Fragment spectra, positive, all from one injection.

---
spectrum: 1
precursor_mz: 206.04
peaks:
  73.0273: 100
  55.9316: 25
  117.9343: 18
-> Reads as inorganic or metal-containing ion. This scan alone may not settle the call. (p = 0.78). Eluted at 431 s.

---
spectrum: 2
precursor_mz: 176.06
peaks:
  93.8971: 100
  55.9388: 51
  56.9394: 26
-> Reads as inorganic or metal-containing ion. This scan alone may not settle the call. (p = 0.78). Eluted at 433 s.

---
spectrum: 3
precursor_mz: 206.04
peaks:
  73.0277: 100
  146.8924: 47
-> Reads as inorganic or metal-containing ion. This scan alone may not settle the call. (p = 0.78). Eluted at 433 s.

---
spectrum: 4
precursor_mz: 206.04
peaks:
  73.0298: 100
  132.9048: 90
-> Reads as inorganic or metal-containing ion. This scan alone may not settle the call. (p = 0.78). Eluted at 436 s.

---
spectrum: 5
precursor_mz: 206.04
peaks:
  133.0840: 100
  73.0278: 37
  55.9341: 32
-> Reads as inorganic or metal-containing ion. This scan alone may not settle the call. (p = 0.78). Eluted at 438 s.

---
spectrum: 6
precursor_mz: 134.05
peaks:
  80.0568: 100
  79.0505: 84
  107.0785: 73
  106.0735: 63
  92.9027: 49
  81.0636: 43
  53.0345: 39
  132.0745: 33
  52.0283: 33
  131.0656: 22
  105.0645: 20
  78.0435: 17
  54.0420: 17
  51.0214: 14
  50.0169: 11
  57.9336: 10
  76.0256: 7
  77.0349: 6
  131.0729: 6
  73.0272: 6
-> Reads as inorganic or metal-containing ion. This scan alone may not settle the call. (p = 0.78). Eluted at 438 s.

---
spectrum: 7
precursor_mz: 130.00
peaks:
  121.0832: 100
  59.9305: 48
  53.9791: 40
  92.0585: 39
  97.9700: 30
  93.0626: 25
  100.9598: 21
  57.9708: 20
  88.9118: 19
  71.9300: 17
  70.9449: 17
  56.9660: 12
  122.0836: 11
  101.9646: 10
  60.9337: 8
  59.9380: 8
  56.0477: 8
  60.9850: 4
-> Reads as inorganic or metal-containing ion. This scan alone may not settle the call. (p = 0.78). Eluted at 440 s.

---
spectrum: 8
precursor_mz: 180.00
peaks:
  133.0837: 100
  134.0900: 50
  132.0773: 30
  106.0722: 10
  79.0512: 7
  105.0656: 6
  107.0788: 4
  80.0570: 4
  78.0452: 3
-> Reads as inorganic or metal-containing ion. This scan alone may not settle the call. (p = 0.78). Eluted at 440 s.

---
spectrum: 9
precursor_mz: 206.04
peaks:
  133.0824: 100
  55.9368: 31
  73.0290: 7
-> Reads as inorganic or metal-containing ion. This scan alone may not settle the call. (p = 0.78). Eluted at 441 s.

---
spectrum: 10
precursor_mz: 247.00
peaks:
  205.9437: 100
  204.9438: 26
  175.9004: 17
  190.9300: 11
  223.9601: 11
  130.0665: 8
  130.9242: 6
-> Reads as inorganic or metal-containing ion. (p = 0.80). Eluted at 443 s.

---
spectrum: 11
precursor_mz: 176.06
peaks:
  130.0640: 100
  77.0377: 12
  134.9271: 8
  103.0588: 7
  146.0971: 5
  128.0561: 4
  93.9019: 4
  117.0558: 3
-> Reads as inorganic or metal-containing ion. This scan alone may not settle the call. (p = 0.78). Eluted at 443 s.

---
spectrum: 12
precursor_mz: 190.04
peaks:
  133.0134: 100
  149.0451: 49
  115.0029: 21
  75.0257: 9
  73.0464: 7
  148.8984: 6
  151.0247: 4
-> Reads as inorganic or metal-containing ion. This scan alone may not settle the call. (p = 0.78). Eluted at 443 s.

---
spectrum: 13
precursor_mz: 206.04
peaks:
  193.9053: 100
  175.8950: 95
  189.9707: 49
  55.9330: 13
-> Reads as inorganic or metal-containing ion. This scan alone may not settle the call. (p = 0.78). Eluted at 444 s.

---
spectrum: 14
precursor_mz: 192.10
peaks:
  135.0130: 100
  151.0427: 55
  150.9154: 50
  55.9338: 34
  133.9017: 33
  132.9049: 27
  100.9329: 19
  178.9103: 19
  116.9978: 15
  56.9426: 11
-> Reads as inorganic or metal-containing ion. This scan alone may not settle the call. (p = 0.78). Eluted at 444 s.

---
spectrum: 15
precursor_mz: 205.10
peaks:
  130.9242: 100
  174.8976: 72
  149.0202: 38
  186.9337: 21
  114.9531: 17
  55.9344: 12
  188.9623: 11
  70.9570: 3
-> Reads as inorganic or metal-containing ion. This scan alone may not settle the call. (p = 0.78) The spectrum may be mixed. Eluted at 445 s.

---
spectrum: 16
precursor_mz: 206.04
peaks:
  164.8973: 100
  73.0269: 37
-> Reads as inorganic or metal-containing ion. This scan alone may not settle the call. (p = 0.78). Eluted at 446 s.

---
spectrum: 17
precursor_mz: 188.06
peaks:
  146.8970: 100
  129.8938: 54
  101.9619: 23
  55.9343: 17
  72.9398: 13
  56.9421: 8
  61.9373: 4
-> Reads as inorganic or metal-containing ion. (p = 0.80). Eluted at 448 s.

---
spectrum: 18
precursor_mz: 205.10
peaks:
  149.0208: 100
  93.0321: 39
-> Reads as inorganic or metal-containing ion. This scan alone may not settle the call. (p = 0.78) The spectrum may be mixed. Eluted at 450 s.

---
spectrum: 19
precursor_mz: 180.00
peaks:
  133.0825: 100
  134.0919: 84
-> Reads as inorganic or metal-containing ion. This scan alone may not settle the call. (p = 0.78). Eluted at 450 s.

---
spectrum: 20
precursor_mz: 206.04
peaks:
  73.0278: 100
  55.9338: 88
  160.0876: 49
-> Reads as inorganic or metal-containing ion. This scan alone may not settle the call. (p = 0.78). Eluted at 451 s.

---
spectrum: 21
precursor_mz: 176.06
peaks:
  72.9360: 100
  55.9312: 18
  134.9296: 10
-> Reads as inorganic or metal-containing ion. This scan alone may not settle the call. (p = 0.78) The spectrum may be mixed. Eluted at 454 s.

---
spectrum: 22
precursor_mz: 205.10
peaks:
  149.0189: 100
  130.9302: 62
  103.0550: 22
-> Reads as inorganic or metal-containing ion. This scan alone may not settle the call. (p = 0.78). Eluted at 455 s.

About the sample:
Instrument: ABI Sciex 5600 TripleTOF
Run type: standard
This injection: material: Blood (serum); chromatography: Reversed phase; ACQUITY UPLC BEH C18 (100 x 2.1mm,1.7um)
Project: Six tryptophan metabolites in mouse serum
